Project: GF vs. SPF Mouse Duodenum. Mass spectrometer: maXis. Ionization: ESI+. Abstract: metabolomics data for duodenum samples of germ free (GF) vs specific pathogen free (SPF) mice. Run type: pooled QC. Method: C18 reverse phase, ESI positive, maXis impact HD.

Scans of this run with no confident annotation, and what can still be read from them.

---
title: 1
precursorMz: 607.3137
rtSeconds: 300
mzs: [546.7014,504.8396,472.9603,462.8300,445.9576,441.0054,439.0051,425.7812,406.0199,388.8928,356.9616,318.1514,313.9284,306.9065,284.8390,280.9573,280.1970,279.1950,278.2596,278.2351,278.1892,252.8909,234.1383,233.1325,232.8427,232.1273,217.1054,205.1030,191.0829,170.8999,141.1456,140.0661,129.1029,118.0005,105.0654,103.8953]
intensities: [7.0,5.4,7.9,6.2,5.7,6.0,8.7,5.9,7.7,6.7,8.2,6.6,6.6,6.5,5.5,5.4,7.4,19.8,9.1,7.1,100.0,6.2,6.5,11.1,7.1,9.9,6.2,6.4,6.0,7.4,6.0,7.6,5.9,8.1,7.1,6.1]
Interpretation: By mass alone: 129.1029 C6H13N2O+, 105.0654 C3H9N2O2+.

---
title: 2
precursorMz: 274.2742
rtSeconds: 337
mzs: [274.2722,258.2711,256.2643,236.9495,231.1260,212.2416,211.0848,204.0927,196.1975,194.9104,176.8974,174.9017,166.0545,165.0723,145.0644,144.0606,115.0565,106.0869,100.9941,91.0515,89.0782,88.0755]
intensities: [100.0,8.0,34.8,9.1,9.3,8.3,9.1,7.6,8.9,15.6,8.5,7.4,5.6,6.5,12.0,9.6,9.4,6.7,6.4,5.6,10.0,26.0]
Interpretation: Precursor loses H2O to 256.2643. By mass alone: 106.0869 C4H12NO2+, 88.0755 C4H10NO+.

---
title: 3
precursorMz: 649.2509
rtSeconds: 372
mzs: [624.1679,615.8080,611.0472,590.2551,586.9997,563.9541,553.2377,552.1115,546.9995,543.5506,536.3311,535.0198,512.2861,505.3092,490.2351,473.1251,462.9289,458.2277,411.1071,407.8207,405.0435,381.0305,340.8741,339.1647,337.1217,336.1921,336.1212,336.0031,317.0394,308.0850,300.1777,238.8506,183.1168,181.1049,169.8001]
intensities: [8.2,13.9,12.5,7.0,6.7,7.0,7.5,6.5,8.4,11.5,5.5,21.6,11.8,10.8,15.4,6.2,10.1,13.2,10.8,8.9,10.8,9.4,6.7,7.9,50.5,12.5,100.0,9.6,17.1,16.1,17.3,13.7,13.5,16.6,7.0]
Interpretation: Tentative composition C36H38N2NaO8+. This ion alone may not settle the call.
Peak assignments: 183.1168 C14H15+; 336.1212 C18H19NNaO4+; 336.1921 C20H27NNaO2+; 337.1217 C24H17O2+; 405.0435 C19H12NNaO8+•; 411.1071 C22H19O8+; 473.1251 C27H21O8+ (C9H17N2Na lost); 490.2351 C31H33NNaO3+ (C5H5NO5 lost)

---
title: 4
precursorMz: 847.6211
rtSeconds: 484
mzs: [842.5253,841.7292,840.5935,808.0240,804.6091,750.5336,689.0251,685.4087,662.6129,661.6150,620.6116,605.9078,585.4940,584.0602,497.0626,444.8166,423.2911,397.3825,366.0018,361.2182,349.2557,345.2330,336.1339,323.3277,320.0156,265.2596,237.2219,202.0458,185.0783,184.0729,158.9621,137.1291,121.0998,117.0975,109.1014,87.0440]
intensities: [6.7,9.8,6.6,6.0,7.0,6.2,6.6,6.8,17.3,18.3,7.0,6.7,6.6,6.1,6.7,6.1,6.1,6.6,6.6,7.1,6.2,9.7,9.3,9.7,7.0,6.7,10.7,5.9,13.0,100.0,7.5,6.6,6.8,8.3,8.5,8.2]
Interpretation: By mass alone: 109.1014 C8H13+, 87.0440 C4H7O2+.

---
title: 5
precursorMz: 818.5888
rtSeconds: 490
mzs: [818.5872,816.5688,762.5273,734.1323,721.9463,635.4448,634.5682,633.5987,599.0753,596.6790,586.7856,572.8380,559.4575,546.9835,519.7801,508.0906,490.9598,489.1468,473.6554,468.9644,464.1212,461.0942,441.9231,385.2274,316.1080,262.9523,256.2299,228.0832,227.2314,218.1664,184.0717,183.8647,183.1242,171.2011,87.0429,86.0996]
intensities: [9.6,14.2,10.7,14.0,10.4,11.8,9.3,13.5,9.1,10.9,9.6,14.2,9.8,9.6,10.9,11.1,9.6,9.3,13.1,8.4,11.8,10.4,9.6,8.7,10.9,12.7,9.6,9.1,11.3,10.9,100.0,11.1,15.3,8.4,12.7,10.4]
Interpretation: Tentative composition C44H85NO10P+.

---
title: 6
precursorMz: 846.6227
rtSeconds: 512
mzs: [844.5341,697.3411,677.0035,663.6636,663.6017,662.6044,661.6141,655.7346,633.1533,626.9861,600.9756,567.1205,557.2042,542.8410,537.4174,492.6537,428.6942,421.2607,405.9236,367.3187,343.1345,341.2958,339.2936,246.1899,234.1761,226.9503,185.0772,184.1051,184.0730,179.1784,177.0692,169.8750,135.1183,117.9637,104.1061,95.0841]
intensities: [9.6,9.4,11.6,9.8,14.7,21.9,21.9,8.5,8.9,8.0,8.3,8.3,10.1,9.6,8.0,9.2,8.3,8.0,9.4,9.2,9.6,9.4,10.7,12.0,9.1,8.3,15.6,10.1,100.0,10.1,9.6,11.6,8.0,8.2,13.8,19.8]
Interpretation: Ion C46H89NO10P+, likely [M+H]+ of C46H88NO10P; structure open. Likely class: Glycerophospholipids.
Peak assignments: 104.1061 C5H14NO+; 177.0692 C14H9+; 184.0730 C5H15NO4P+; 339.2936 C24H37N+•; 537.4174 C32H57O6+; 661.6141 C43H81O4+ (C3H8NO6P lost); 663.6636 C44H87O3+ (C2H2NO7P lost)

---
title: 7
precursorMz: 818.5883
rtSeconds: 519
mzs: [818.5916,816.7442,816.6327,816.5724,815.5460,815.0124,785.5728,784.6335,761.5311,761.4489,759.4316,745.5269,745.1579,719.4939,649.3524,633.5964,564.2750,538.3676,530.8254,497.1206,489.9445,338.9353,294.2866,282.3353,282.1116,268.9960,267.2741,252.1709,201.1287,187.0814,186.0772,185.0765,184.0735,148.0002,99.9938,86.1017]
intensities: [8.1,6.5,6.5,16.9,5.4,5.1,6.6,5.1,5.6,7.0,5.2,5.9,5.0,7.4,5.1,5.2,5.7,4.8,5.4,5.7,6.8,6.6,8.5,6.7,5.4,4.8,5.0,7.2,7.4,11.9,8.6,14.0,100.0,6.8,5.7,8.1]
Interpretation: Probably PC 36:2;O2, C44H84NO10P, as [M+H]+.
Peak assignments: 184.0735 C5H15NO4P+; 282.1116 C17H16NO3+; 633.5964 C38H82O4P+ (C6H3NO6 lost); 761.5311 C41H78O10P+ (C3H7N lost); 818.5916 C44H85NO10P+ precursor

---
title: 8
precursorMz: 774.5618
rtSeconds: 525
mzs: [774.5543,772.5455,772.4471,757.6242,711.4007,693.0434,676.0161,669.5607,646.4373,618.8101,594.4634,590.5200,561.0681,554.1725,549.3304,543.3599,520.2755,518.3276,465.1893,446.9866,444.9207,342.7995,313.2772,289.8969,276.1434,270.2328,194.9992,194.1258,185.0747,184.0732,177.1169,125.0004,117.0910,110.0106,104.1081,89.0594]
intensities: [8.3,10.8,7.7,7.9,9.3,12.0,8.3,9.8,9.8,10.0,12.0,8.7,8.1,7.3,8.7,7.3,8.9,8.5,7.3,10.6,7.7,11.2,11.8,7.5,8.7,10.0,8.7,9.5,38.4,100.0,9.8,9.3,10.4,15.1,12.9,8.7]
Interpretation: Probably PC 34:2;O, C42H80NO9P, as [M+H]+.
Peak assignments: 117.0910 C6H13O2+; 125.0004 C2H6O4P+; 184.0732 C5H15NO4P+; 276.1434 C12H22NO6+; 313.2772 C22H35N+•; 594.4634 C35H65NO4P+ (C7H16O5 lost); 669.5607 C40H78O5P+ (C2H3NO4 lost)

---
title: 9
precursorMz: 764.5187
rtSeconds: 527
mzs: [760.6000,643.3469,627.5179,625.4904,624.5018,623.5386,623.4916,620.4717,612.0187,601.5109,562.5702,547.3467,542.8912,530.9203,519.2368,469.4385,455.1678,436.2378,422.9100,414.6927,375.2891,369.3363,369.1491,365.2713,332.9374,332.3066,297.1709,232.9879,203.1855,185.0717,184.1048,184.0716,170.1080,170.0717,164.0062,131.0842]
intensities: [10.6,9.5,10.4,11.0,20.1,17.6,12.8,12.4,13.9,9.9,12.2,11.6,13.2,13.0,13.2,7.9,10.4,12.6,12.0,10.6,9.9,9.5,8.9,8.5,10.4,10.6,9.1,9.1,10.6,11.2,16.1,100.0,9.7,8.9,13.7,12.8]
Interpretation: Tentative composition C41H76NNaO8P+. This ion alone may not settle the call.

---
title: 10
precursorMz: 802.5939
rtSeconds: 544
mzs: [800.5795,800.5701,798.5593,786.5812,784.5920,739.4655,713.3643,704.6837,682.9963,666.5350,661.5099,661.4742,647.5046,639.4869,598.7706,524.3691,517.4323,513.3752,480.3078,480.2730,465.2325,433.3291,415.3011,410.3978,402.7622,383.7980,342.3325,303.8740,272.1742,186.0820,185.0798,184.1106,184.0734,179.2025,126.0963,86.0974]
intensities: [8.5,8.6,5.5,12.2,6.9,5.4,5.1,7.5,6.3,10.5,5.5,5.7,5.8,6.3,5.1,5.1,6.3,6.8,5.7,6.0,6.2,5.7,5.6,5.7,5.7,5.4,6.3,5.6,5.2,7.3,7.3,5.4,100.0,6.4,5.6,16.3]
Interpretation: Probably PC 36:2;O, C44H84NO9P, as [M+H]+.
Peak assignments: 86.0974 C5H12N+; 184.0734 C5H15NO4P+; 184.1106 C6H19NO3P+; 410.3978 C26H52NO2+; 415.3011 C30H39O+; 480.2730 C22H43NO8P+; 480.3078 C23H47NO7P+; 524.3691 C26H55NO7P+; 639.4869 C41H68O3P+ (C3H17NO6 lost)

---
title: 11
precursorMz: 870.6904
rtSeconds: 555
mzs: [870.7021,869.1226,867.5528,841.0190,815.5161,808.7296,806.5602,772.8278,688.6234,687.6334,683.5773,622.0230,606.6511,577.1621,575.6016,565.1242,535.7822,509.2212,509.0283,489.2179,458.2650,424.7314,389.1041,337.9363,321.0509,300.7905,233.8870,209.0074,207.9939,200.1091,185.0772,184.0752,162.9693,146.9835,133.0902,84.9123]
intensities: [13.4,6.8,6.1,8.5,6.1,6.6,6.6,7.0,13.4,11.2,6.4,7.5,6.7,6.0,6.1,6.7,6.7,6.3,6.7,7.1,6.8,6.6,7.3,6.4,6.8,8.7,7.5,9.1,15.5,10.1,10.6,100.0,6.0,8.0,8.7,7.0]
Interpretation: A weak lead: PC 42:2, C50H96NO8P, [M+H]+. A better scan would help confirm this.
Peak assignments: 146.9835 C4H4O4P+; 184.0752 C12H10NO+; 458.2650 C23H41NO6P+; 687.6334 C48H81NO+•; 688.6234 C44H82NO4+ (C6H15O4P lost); 870.7021 C50H97NO8P+ precursor

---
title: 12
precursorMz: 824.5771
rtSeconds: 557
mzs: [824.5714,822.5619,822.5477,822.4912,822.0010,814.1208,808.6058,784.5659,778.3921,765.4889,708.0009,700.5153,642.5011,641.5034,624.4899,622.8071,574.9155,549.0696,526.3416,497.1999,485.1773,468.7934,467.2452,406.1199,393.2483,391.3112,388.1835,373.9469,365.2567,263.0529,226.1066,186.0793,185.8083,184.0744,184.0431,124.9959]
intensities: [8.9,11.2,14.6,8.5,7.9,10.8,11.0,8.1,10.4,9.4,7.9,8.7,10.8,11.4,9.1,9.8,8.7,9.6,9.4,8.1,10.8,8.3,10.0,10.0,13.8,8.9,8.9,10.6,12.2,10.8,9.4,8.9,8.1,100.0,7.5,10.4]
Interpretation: Tentative composition C46H83NO9P+.

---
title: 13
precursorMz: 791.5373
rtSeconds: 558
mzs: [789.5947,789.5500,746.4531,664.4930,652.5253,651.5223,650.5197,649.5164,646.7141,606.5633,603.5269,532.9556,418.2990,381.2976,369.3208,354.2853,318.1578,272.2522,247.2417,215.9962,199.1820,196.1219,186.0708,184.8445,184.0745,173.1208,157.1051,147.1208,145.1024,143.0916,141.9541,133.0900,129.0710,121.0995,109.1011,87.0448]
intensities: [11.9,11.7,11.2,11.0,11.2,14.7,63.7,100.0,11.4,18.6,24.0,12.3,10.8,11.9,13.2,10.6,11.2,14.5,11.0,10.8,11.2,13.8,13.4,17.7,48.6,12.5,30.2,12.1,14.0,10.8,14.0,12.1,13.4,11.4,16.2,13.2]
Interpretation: Precursor loses C2H8NO4P to 650.5197. By mass alone: 109.1011 C8H13+, 87.0448 C4H7O2+.

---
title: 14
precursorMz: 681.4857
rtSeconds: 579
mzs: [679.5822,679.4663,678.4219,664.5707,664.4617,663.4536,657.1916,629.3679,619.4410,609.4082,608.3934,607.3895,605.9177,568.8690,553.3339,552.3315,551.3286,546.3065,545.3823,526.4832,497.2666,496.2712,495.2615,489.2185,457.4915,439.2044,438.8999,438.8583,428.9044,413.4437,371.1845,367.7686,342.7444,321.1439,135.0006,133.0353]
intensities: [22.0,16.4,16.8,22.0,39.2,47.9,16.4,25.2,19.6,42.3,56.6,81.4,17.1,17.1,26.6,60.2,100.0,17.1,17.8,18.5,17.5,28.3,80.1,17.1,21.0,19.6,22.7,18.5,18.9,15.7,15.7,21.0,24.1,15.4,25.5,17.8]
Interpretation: Tentative composition C42H67NO4P+. The selected precursor is its M+1 isotope peak.

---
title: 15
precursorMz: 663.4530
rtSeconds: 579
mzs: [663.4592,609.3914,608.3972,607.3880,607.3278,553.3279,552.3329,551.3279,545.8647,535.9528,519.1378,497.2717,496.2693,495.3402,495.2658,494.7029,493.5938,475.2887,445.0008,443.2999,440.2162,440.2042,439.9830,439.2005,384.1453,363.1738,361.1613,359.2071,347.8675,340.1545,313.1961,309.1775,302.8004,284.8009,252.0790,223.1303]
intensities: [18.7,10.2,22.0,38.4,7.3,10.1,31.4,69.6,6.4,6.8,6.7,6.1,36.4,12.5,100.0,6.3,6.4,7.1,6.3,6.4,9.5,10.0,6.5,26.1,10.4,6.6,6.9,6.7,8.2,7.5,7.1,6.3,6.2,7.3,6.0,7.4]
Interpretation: Likely Tris(2,4-di-tert-butylphenyl)phosphate, CC(C)(C)c1ccc(OP(=O)(Oc2ccc(C(C)(C)C)cc2C(C)(C)C)Oc2ccc(C(C)(C)C)cc2C(C)(C)C)c(C(C)(C)C)c1 (C42H63O4P, [M+H]+). Likely class: Organic phosphoric acids and derivatives.
Peak assignments: 313.1961 C24H25+; 363.1738 C27H23O+; 495.2658 C30H40O4P+ (C12H24 lost); 551.3279 C34H48O4P+ (C8H16 lost); 608.3972 C38H57O4P+•; 663.4592 C42H64O4P+ precursor
Ranked candidates for C42H63O4P [M+H]+: Tris(2,4-di-tert-butylphenyl)phosphate, CC(C)(C)c1ccc(OP(=O)(Oc2ccc(C(C)(C)C)cc2C(C)(C)C)Oc2ccc(C(C)(C)C)cc2C(C)(C)C)c(C(C)(C)C)c1 (0.79); none of these (0.21)

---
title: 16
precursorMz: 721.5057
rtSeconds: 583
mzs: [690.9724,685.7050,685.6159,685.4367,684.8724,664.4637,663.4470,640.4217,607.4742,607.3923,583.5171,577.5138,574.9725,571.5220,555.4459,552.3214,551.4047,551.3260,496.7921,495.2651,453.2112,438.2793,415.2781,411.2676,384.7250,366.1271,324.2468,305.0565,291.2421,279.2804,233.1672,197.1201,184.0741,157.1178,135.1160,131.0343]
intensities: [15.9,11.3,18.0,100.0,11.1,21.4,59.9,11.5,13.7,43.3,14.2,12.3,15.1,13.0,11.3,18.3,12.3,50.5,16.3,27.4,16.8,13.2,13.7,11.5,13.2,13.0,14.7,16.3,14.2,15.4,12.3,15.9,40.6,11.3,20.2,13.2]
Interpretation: Tentative composition C44H70N2O4P+. This ion alone may not settle the call.
